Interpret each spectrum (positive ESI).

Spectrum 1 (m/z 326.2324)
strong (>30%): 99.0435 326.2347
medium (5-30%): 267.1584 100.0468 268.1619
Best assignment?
Ion formula probably C18H32NO4+. (p = 0.85). RT = 8.0 min.
Peak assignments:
  m/z 99.0435 C5H7O2+
  m/z 267.1584 C15H23O4+ (loss of C3H9N)
  m/z 326.2347 C18H32NO4+ precursor

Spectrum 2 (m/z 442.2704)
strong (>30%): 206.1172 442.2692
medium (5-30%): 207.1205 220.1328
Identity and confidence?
C25H36N3O4+; most likely C25H35N3O4 as [M+H]+. No structure assigned. Class: Phenols. (p = 0.86). RT = 4.5 min.
Peak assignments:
  m/z 206.1172 C12H16NO2+
  m/z 220.1328 C13H18NO2+
  m/z 442.2692 C25H36N3O4+ precursor
Ranked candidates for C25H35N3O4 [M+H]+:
  0.11 NCCCCN(CCCNC(=O)CCc1ccc(O)cc1)C(=O)CCc1ccc(O)cc1 (in silico)
  0.05 O=C(CCc1ccc(O)cc1)NCCCCNCCCNC(=O)CCc1ccc(O)cc1 (in silico)
  0.84 something else

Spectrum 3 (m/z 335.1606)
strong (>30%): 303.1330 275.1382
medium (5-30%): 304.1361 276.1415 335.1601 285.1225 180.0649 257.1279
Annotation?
C17H23N2O5+; most likely C17H22N2O5 as [M+H]+. No structure assigned. (p = 0.86). RT = 5.9 min.
Peak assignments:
  m/z 180.0649 C9H10NO3+
  m/z 257.1279 C15H17N2O2+ (loss of C2H6O3)
  m/z 275.1382 C15H19N2O3+ (loss of C2H4O2)
  m/z 285.1225 C16H17N2O3+ (loss of CH6O2)
  m/z 303.1330 C16H19N2O4+ (loss of CH4O)
  m/z 335.1601 C17H23N2O5+ precursor

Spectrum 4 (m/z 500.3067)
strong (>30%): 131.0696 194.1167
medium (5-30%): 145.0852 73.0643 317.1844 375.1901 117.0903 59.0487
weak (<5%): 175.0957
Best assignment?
Ranked ion formulas (unconfirmed): C22H46NO11+, score 0.78. Top candidate: [M+NH4]+ of C22H42O11. If C22H46NO11+: assigned ions: 194.1167 C11H16NO2+, 175.0957 C8H15O4+, 145.0852 C7H13O3+, 131.0696 C6H11O3+, 117.0903 C6H13O2+, 73.0643 C4H9O+, 59.0487 C3H7O+. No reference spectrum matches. RT = 7.0 min

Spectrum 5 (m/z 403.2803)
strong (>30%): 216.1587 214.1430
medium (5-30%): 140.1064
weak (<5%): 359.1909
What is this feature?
Ion formula probably C20H39N2O6+. (p = 0.68). RT = 6.7 min.
Peak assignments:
  m/z 140.1064 C8H14NO+
  m/z 214.1430 C11H20NO3+
  m/z 216.1587 C11H22NO3+
Ranked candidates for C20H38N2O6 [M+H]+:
  0.20 COCCOCC(=O)CCCCCC(N)C(=O)NCCCC(=O)OC(C)(C)C
  0.80 something else

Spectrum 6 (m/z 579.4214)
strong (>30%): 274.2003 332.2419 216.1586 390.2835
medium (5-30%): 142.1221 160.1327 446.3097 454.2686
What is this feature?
By mass alone: 160.1327 C8H18NO2+, 142.1221 C8H16NO+. Ranked ion formulas (unconfirmed): C29H59N2O9+, score 0.30. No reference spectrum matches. RT = 7.5 min

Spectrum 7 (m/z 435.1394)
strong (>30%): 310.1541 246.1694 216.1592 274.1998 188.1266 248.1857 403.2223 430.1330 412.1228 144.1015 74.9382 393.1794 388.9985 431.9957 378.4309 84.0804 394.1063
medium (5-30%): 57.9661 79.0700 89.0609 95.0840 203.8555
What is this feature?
By mass alone: 144.1015 C7H14NO2+, 84.0804 C5H10N+. Commonly read as 84.0804 (lysine or pipecolate immonium), though other structures fit. No confident formula. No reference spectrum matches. RT = 7.2 min

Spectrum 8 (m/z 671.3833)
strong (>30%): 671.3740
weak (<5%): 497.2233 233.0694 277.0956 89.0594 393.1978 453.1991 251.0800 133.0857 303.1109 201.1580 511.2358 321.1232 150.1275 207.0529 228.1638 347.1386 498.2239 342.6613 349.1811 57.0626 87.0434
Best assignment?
By mass alone: 150.1275 C10H16N+, 133.0857 C6H13O3+, 89.0594 C4H9O2+, 87.0434 C4H7O2+. Commonly read as 133.0857 (polyethylene glycol unit), 89.0594 (polyethylene glycol unit), though other structures fit. No confident formula. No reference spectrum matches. RT = 4.8 min

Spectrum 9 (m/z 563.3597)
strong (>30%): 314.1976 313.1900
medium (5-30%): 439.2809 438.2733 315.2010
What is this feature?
Ranked ion formulas (unconfirmed): C33H47N4O4+, score 0.13. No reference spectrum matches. RT = 8.3 min

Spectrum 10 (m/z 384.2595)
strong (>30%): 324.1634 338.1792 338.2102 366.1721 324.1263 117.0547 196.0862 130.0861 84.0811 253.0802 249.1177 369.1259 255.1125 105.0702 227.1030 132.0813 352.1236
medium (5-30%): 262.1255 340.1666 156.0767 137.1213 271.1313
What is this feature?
By mass alone: 130.0861 C6H12NO2+, 117.0547 C5H9O3+. No confident formula. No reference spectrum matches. RT = 5.6 min

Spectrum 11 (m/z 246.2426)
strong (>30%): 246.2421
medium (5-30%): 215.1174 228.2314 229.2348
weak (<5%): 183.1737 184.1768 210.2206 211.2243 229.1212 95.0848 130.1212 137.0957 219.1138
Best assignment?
Ion formula probably C14H32NO2+. RT = 6.8 min

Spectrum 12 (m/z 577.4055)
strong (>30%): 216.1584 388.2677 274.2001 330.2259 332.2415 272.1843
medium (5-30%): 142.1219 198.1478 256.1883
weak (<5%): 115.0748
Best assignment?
Ion formula probably C29H57N2O9+. (p = 0.61). RT = 7.5 min.
Peak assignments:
  m/z 115.0748 C6H11O2+
  m/z 142.1219 C8H16NO+
  m/z 198.1478 C11H20NO2+
  m/z 216.1584 C11H22NO3+
  m/z 272.1843 C14H26NO4+
  m/z 274.2001 C14H28NO4+
  m/z 330.2259 C17H32NO5+
  m/z 332.2415 C17H34NO5+
  m/z 388.2677 C20H38NO6+
Ranked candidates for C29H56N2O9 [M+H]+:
  0.16 CCC(=O)NC(C)C(O)C(C)(O)C(CC)OC(=O)C(C)CC(C)C(OC1OC(C)CC(NC)C1O)C(C)(C)OC
  0.84 something else

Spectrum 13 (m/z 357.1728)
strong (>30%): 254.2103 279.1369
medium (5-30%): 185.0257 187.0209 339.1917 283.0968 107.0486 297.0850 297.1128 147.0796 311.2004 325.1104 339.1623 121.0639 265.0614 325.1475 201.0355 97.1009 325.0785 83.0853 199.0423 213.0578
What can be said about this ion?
By mass alone: 107.0486 C7H7O+, 97.1009 C7H13+, 83.0853 C6H11+. No confident formula. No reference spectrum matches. RT = 7.1 min

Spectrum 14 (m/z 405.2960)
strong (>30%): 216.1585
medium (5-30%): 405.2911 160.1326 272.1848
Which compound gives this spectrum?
Ion formula probably C20H41N2O6+. (p = 0.66). RT = 6.8 min.
Peak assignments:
  m/z 160.1326 C8H18NO2+
  m/z 216.1585 C11H22NO3+
  m/z 272.1848 C14H26NO4+
  m/z 405.2911 C20H41N2O6+ precursor

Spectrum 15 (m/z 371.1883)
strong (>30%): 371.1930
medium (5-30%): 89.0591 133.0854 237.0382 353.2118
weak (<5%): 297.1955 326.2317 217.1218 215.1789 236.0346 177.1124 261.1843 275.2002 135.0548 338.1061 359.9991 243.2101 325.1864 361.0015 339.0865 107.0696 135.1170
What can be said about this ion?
By mass alone: 133.0854 C6H13O3+, 107.0696 C4H11O3+, 89.0591 C4H9O2+. Commonly read as 133.0854 (polyethylene glycol unit), 89.0591 (polyethylene glycol unit), though other structures fit. No confident formula. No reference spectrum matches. RT = 7.2 min

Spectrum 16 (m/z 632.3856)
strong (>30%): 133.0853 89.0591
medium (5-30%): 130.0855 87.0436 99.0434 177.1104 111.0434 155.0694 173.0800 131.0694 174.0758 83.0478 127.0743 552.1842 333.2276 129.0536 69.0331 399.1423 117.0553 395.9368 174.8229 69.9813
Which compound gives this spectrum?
Ion formula probably C28H58NO14+. (p = 0.59). RT = 4.0 min.
Peak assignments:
  m/z 69.0331 C4H5O+
  m/z 83.0478 C5H7O+
  m/z 87.0436 C4H7O2+
  m/z 89.0591 C4H9O2+
  m/z 99.0434 C5H7O2+
  m/z 111.0434 C6H7O2+
  m/z 127.0743 C7H11O2+
  m/z 129.0536 C6H9O3+
  m/z 131.0694 C6H11O3+
  m/z 133.0853 C6H13O3+
  m/z 155.0694 C8H11O3+
  m/z 173.0800 C8H13O4+
  m/z 174.0758 C7H12NO4+
  m/z 177.1104 C8H17O4+

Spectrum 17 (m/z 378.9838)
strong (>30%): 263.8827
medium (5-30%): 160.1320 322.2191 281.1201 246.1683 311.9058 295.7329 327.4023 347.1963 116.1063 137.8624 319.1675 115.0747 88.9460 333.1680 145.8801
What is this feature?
By mass alone: 116.1063 C6H14NO+, 115.0747 C6H11O2+. No confident formula. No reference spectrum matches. RT = 6.9 min

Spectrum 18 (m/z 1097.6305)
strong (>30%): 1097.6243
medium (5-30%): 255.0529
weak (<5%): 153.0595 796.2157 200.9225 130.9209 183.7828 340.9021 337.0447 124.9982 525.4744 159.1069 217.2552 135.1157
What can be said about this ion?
Ion formula probably C48H98NaO25+. This ion alone may not settle the call. RT = 5.3 min

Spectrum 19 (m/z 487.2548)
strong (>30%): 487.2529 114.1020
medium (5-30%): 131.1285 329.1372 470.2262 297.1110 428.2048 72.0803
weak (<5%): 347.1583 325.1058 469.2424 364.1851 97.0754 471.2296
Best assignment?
C25H35N4O6+; most likely C25H34N4O6 as [M+H]+. No structure assigned. (p = 0.86). RT = 6.8 min.
Peak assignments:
  m/z 72.0803 C4H10N+
  m/z 97.0754 C5H9N2+
  m/z 114.1020 C5H12N3+
  m/z 131.1285 C5H15N4+
  m/z 297.1110 C18H17O4+
  m/z 325.1058 C19H17O5+
  m/z 329.1372 C19H21O5+
  m/z 347.1583 C18H23N2O5+
  m/z 364.1851 C18H26N3O5+
  m/z 428.2048 C24H30NO6+ (loss of CH5N3)
  m/z 469.2424 C25H33N4O5+ (loss of H2O)
  m/z 470.2262 C25H32N3O6+ (loss of NH3)
  m/z 487.2529 C25H35N4O6+ precursor

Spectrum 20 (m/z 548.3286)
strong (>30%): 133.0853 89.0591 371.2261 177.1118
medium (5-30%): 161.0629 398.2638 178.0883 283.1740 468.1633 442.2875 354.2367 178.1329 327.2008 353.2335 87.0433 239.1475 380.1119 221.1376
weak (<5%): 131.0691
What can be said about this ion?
C23H50NO13+; most likely C23H46O13 as [M+NH4]+. No structure assigned. Class: Carboxylic acids and derivatives. This scan alone may not settle the call. (p = 0.88). RT = 3.2 min.
Peak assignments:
  m/z 87.0433 C4H7O2+
  m/z 89.0591 C4H9O2+
  m/z 131.0691 C6H11O3+
  m/z 133.0853 C6H13O3+
  m/z 177.1118 C8H17O4+
  m/z 221.1376 C10H21O5+
  m/z 239.1475 C10H23O6+
  m/z 283.1740 C12H27O7+
  m/z 327.2008 C14H31O8+
  m/z 371.2261 C16H35O9+
  m/z 398.2638 C22H38O6+•
Ranked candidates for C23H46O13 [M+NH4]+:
  0.17 O=C(O)CCOCCOCCOCCOCCOCCOCCOCCOCCOCCOCCO
  0.09 COC(=O)COCCOCCOCCOCCOCCOCCOCCOCCOCCOCCO
  0.09 O=COCCOCCOCCOCCOCCOCCOCCOCCOCCOCCOCCO (in silico)
  0.65 something else

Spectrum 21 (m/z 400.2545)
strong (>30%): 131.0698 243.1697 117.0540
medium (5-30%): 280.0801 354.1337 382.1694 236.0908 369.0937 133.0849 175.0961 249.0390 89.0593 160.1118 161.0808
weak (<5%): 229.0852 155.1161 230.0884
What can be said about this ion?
C17H38NO9+; most likely C17H34O9 as [M+NH4]+. No structure assigned. Class: Carboxylic acids and derivatives. This scan alone may not settle the call. (p = 0.77). RT = 4.6 min.
Peak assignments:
  m/z 89.0593 C4H9O2+
  m/z 117.0540 C5H9O3+
  m/z 131.0698 C6H11O3+
  m/z 133.0849 C6H13O3+
  m/z 160.1118 C11H14N+
  m/z 161.0808 C7H13O4+
  m/z 175.0961 C8H15O4+
Ranked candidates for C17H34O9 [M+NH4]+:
  0.40 CCOCCOCCOCCOCCOCCOCCOCC(=O)OC
  0.11 CCOC(=O)CCOCCOCCOCCOCCOCCOCCO
  0.49 something else

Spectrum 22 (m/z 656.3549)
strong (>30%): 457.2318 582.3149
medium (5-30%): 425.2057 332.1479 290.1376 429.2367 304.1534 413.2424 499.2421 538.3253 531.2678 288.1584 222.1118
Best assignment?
Ranked ion formulas (unconfirmed): C35H50N3O9+, score 0.19; C33H55NO10P+, score 0.14. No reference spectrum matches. RT = 8.3 min

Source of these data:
Source given for the study: environmental samples
Mass spectrometer: LTQ Orbitrap Elite
Sample: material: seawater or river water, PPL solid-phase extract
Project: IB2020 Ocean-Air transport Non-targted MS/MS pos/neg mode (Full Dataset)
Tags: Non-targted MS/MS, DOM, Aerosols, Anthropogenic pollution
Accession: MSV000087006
